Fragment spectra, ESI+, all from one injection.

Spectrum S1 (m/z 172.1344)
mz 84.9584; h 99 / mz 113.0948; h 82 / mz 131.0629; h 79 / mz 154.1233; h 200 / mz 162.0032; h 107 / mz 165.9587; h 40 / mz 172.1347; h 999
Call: Mass differences fit H2O to 154.1233. Fragments with one fitting formula: 154.1233 C9H16NO+. Formula: undetermined. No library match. Eluted at 2.0 min.

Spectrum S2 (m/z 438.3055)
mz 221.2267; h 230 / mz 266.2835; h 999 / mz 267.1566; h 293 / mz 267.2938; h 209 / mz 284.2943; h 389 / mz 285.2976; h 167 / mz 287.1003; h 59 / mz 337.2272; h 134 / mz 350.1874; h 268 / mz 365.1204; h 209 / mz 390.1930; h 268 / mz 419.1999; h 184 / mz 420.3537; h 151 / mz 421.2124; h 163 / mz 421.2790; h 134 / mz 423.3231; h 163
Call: Mass differences fit NH3 to 421.2790. Formula: undetermined. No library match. Eluted at 6.0 min.

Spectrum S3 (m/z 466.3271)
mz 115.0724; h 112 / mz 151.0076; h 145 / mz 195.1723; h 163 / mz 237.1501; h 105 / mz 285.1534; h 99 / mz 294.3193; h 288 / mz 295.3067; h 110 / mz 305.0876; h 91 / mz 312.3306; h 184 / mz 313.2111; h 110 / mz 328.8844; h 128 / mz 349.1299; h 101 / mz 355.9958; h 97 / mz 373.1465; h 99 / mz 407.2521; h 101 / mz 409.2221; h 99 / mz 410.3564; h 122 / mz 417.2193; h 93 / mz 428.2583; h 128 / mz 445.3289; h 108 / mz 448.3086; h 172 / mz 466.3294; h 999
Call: Best ion formula, uncertain: C23H49NO6P+. This scan alone may not settle the call. Eluted at 6.5 min.

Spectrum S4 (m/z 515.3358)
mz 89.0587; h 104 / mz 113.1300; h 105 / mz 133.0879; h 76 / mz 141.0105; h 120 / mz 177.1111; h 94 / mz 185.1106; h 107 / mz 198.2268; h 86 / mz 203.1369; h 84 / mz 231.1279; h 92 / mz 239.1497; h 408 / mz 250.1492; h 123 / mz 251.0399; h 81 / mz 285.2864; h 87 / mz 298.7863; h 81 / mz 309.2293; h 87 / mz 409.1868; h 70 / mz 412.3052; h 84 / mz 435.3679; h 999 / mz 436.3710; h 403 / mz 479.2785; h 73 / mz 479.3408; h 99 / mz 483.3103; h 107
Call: Mass differences fit CH4O to 483.3103, HPO3 to 435.3679. Fragments with one fitting formula: 89.0587 C4H9O2+. Formula: undetermined. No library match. Eluted at 6.8 min.

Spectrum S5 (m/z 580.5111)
mz 117.0931; h 172 / mz 118.0929; h 137 / mz 127.0640; h 104 / mz 139.1572; h 113 / mz 141.1642; h 139; id C10H21+ / mz 164.9212; h 204 / mz 175.1480; h 139; id C13H19+ / mz 233.1707; h 302 / mz 255.2669; h 489; id C17H35O+ / mz 256.2654; h 380 / mz 306.8862; h 128 / mz 313.3099; h 539; id C20H41O2+ / mz 314.3069; h 152; id C19H40NO2+ / mz 331.3117; h 161 / mz 411.2518; h 137 / mz 563.0852; h 161 / mz 563.4891; h 999; id C32H67O7+ (loss of NH3) / mz 564.4808; h 487; id C31H66NO7+ (loss of CH4) / mz 565.4437; h 104 / mz 565.5101; h 111 / mz 577.4756; h 106 / mz 580.5127; h 882; id C32H70NO7+ precursor
Call: Ion formula C32H70NO7+; adduct and structure open. This scan alone may not settle the call. Eluted at 8.7 min.

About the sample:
Sample origin: Homo sapiens
Acquired on: maXis
Preparation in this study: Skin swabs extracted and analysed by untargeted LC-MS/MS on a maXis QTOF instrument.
Sample: material: skin swab; clinical group: healthy
Data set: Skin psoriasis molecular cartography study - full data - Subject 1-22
Keywords: Skin, Psoriasis
MassIVE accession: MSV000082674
